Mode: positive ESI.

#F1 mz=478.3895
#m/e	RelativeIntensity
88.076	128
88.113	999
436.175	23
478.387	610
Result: Tentative composition C29H52NO4+. A better scan would help confirm this. Retention time: 235 s.
Peak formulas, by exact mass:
- 88.076 C4H10NO+
- 88.113 C5H14N+
- 478.387 C29H52NO4+ (precursor)

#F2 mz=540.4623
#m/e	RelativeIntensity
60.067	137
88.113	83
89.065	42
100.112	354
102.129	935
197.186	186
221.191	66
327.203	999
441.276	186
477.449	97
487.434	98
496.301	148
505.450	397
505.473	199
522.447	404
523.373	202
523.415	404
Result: Tentative composition C32H62NO5+. Retention time: 240 s.

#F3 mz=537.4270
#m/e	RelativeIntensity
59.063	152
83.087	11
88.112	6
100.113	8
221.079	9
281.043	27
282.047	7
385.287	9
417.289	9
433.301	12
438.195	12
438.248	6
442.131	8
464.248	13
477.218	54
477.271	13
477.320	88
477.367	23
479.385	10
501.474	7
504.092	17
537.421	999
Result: Fragments with one fitting formula: 100.113 C6H14N+, 83.087 C6H11+. Retention time: 248 s.

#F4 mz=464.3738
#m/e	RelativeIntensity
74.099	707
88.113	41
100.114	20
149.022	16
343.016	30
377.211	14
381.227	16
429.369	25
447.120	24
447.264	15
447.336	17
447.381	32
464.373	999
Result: Tentative composition C28H50NO4+. A better scan would help confirm this. Retention time: 234 s.

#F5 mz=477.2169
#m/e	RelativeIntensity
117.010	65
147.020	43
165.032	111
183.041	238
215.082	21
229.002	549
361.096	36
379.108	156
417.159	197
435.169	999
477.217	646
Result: Tentative composition C22H39O7P2+. Class: Benzene and substituted derivatives. Retention time: 235 s.
Peak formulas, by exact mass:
- 147.020 C5H8O3P+
- 165.032 C5H10O4P+
- 229.002 C5H11O6P2+
- 379.108 C15H25O7P2+ (C7H14 lost)
- 417.159 C19H31O6P2+ (C3H8O lost)
- 435.169 C19H33O7P2+ (C3H6 lost)
- 477.217 C22H39O7P2+ (precursor)

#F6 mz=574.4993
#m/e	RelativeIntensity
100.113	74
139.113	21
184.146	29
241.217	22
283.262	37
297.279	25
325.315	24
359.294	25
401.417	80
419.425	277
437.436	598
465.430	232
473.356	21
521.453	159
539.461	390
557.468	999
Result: Tentative composition C33H68NO6+. A better scan would help confirm this. Retention time: 253 s.

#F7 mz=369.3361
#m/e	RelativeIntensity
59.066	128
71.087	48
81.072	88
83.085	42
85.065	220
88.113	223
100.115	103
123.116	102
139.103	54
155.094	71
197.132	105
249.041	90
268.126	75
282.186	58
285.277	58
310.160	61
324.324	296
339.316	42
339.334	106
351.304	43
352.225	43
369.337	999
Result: Tentative composition C23H45O3+. A better scan would help confirm this. Retention time: 239 s.

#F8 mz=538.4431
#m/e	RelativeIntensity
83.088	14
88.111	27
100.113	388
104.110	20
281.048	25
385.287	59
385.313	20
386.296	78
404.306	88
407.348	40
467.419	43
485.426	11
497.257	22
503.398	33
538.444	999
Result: Reads as siloxane background ion. A better scan would help confirm this. Retention time: 240 s.

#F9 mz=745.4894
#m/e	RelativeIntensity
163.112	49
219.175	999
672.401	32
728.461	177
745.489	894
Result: Tentatively CC(C)(C)c1cc(Cn2c(=O)n(Cc3cc(C(C)(C)C)c(O)c(C(C)(C)C)c3)c(=O)n(Cc3cc(C(C)(C)C)c(O)c(C(C)(C)C)c3)c2=O)ccc1O (C44H61N3O6, [M+NH4]+). Class: Benzene and substituted derivatives. Retention time: 251 s.
Chance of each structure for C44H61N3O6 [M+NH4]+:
- CC(C)(C)c1cc(Cn2c(=O)n(Cc3cc(C(C)(C)C)c(O)c(C(C)(C)C)c3)c(=O)n(Cc3cc(C(C)(C)C)c(O)c(C(C)(C)C)c3)c2=O)ccc1O (0.67)
- something else (0.33)
Peak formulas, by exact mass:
- 163.112 C11H15O+
- 219.175 C15H23O+
- 728.461 C44H62N3O6+ (NH3 lost)
- 745.489 C44H65N4O6+ (precursor)

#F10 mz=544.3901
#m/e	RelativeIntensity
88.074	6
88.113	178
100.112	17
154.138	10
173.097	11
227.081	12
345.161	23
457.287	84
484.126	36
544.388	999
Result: Formula candidates: C35H50N3O2+ (77% of fragment height). Fragments with one fitting formula: 100.112 C6H14N+, 88.113 C5H14N+. Retention time: 222 s.

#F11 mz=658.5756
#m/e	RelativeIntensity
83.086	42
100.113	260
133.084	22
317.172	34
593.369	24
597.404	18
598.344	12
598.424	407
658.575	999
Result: Fragments with one fitting formula: 100.113 C6H14N+, 83.086 C6H11+. Retention time: 240 s.

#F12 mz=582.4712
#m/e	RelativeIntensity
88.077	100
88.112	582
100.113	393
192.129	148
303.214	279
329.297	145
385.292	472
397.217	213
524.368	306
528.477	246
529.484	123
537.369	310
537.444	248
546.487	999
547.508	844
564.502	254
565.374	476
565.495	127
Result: Fragments with one fitting formula: 100.113 C6H14N+, 88.112 C5H14N+, 88.077 C4H10NO+. Retention time: 231 s.

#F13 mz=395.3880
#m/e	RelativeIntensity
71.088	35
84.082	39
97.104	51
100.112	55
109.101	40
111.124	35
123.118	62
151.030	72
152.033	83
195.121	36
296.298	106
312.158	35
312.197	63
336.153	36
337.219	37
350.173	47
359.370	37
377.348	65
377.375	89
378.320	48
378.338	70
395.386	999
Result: Mass differences fit 2 H2O to 359.370. Fragments with one fitting formula: 123.118 C9H15+, 100.112 C6H14N+. Retention time: 224 s.

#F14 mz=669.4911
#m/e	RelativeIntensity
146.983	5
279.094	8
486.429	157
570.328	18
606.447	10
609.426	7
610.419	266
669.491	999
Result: A weak lead: SM 30:1;O2, C35H71N2O6P, [M+Na]+. Retention time: 256 s.
Peak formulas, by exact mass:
- 610.419 C32H62NNaO6P+ (C3H9N lost)
- 669.491 C35H71N2NaO6P+ (precursor)

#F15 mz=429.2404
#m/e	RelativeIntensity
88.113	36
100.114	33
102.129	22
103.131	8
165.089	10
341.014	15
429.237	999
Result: Reads as siloxane background ion. A better scan would help confirm this. Retention time: 230 s.

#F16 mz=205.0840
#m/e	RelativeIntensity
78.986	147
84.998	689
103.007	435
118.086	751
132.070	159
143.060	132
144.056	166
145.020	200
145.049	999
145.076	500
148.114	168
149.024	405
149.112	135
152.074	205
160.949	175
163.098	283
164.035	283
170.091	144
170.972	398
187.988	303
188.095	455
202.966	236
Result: Tentative composition C12H13O3+. This spectrum alone may not be enough to confirm it. Retention time: 232 s.

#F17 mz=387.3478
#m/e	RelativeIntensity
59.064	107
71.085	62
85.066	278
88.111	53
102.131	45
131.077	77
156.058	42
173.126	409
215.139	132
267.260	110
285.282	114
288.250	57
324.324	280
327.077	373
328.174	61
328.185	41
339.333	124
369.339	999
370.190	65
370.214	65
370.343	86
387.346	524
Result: Likely formula C23H46O4 ([M+H]+, ion C23H47O4+). Retention time: 239 s.

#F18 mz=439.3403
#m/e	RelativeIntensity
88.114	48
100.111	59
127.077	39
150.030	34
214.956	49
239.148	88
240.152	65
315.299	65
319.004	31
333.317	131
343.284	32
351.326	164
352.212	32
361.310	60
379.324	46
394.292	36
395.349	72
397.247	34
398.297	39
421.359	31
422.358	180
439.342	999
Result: Tentative composition C26H47O5+. A better scan would help confirm this. Retention time: 237 s.

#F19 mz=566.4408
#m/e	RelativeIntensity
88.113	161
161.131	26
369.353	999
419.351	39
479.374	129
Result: Likely formula C33H56O6 ([M+NH4]+, ion C33H60NO6+). Retention time: 245 s.
Chance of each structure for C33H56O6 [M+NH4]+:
- cholesteryl galactoside, CC(C)CCCC(C)C1CCC2C3CC=C4CC(OC5OC(CO)C(O)C(O)C5O)CCC4(C)C3CCC12C (0.44)
- CC(C)CCCC(C)C1CCC2C3CC=C4CC(OC5C(O)OC(CO)C(O)C5O)CCC4(C)C3CCC12C (0.09)
- CCC(C)CCC(C)C1CCC2C3CC=C4CC(OC5OC(CO)C(O)C(O)C5O)CCC4(C)C3CCC12C (0.05)
- something else (0.42)
Peak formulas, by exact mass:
- 369.353 C27H45+
- 479.374 C29H51O5+ (C4H9NO lost)

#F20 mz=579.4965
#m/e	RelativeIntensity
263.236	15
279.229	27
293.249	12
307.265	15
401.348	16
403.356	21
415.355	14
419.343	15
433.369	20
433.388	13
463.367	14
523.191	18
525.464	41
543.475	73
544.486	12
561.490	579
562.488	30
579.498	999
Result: Likely formula C36H66O5 ([M+H]+, ion C36H67O5+). A better scan would help confirm this. Retention time: 228 s.
Peak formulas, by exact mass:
- 525.464 C36H61O2+ (3 H2O lost)
- 543.475 C36H63O3+ (2 H2O lost)
- 561.490 C36H65O4+ (H2O lost)
- 579.498 C36H67O5+ (precursor)

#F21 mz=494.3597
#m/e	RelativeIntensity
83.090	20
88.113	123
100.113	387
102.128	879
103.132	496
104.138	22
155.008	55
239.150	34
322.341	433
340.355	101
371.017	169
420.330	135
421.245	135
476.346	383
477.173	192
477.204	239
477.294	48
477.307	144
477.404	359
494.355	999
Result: Fragments with one fitting formula: 102.128 C6H16N+, 100.113 C6H14N+, 88.113 C5H14N+. Retention time: 230 s.

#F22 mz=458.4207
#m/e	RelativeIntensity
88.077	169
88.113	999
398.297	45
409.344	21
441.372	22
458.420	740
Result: Formula candidates: C27H56NO4+ (60% of fragment height). Fragments with one fitting formula: 88.113 C5H14N+. Retention time: 247 s.

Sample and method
Organism: Homo sapiens
Treatment: rest
Method: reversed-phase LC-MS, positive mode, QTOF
Material: plasma
Clinical group: scleroderma with PAH
Data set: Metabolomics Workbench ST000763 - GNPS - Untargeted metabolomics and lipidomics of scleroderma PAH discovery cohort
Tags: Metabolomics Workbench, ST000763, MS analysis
